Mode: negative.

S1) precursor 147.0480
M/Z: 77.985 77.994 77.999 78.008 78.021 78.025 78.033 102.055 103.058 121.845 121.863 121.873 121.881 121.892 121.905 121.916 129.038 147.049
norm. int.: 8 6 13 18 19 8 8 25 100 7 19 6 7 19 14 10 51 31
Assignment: Neutral losses: H2O to 129.038, CO2 to 103.058. No formula scored well. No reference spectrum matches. RT 708 s.

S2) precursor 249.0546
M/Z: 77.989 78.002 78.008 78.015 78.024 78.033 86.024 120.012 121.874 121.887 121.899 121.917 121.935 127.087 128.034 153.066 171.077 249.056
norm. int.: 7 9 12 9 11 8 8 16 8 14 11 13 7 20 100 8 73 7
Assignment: Ion formula probably C8H13N2O5S-. This scan alone may not settle the call. RT 675 s.

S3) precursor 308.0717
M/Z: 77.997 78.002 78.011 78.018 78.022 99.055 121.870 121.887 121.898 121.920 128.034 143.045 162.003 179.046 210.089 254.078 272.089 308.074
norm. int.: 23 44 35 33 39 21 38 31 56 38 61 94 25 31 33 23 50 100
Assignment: No formula scored well. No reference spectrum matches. RT 687 s.

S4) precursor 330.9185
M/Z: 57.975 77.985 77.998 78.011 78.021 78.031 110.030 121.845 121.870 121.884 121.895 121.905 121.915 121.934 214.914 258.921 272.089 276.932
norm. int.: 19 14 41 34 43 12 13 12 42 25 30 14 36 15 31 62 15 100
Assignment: Likely inorganic or metal-containing ion. Estimated probability 0.65. RT 635 s.

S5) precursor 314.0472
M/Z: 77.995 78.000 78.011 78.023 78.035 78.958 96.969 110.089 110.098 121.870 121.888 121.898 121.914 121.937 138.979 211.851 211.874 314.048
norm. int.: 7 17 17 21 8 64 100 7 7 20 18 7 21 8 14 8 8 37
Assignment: The ion is C8H14N2O9P-. The selected precursor is its M+1 isotope peak. RT 746 s.

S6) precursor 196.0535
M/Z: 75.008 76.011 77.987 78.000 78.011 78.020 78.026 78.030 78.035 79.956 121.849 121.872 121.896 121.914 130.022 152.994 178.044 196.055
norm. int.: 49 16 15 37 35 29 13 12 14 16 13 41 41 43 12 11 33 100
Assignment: Neutral losses: H2O to 178.044. No formula scored well. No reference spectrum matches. RT 653 s.

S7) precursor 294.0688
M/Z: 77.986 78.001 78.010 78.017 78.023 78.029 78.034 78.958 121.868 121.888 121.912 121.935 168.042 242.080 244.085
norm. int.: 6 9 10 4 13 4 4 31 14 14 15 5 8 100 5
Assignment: Ion formula probably C8H20ClNO6P-. The selected precursor is its M+2 isotope peak. RT 647 s.

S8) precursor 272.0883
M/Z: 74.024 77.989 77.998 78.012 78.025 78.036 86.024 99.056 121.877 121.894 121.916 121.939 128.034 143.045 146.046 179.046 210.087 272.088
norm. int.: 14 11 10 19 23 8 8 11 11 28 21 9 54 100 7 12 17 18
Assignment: Ion formula probably C10H14N3O6-. RT 692 s.

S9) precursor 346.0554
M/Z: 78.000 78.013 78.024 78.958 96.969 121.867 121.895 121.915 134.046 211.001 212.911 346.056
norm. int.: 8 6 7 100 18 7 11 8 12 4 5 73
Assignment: The ion is C10H13N5O7P-. RT 656 s.

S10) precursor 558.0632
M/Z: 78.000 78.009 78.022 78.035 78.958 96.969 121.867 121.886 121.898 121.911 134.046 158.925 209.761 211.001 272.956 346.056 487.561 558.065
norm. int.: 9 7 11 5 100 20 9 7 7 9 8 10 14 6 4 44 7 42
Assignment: The ion is C15H22N5O14P2-. RT 729 s.

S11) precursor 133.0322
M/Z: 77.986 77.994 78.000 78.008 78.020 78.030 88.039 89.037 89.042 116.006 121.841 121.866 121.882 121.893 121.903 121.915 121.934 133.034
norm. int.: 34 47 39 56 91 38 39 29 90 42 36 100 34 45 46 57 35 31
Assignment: Neutral losses: NH3 to 116.006, CO2 to 89.042. No formula scored well. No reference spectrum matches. RT 725 s.

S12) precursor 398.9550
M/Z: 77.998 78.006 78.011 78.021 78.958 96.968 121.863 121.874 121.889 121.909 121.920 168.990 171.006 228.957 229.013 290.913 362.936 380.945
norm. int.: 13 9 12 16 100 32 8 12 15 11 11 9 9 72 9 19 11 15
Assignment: Likely inorganic or metal-containing ion. Estimated probability 0.80. RT 763 s.

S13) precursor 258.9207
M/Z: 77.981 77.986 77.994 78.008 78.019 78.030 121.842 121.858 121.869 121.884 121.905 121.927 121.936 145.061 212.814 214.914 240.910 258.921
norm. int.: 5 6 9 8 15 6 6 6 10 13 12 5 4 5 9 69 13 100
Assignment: Likely inorganic or metal-containing ion. Estimated probability 0.65. RT 635 s.

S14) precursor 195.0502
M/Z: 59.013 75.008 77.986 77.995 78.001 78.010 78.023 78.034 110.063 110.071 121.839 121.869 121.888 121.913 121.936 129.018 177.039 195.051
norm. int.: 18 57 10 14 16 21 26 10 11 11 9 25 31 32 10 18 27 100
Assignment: The ion is C6H11O7-. This scan alone may not settle the call. RT 640 s.

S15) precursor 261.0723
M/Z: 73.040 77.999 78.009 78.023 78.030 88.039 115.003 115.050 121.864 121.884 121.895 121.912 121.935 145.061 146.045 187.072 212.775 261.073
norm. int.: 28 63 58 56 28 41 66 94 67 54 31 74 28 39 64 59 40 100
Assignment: Ion formula probably C9H13N2O7-. RT 704 s.

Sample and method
Organism or sample type: Mus musculus
Mass spectrometer: Thermo Q Exactive HF hybrid Orbitrap
Preparation in this study: Cell pellets extracted with 80% methanol plus amino acid standards, bead homogenized, dried, reconstituted in water; ZIC-pHILIC column, Q Exactive HF, polarity switching data-dependent acquisition.
Study design: Mouse pancreatic cancer cells were treated with the glutamine antagonist DON, its pro-drug DRP-104, or vehicle to study effects on cellular metabolism. The design compares treated and vehicle cells by untargeted HILIC LC-MS metabolomics.
Treatment: DON (6-diazo-5-oxo-L-norleucine)
Material: cultured cells
Sample metadata: chromatography: HILIC; SeQuant ZIC- pHILIC (150 x 2.1mm, 5um)
Project: Targeting Pancreatic Cancer Metabolic Dependencies through Glutamine Antagonism.
Accession: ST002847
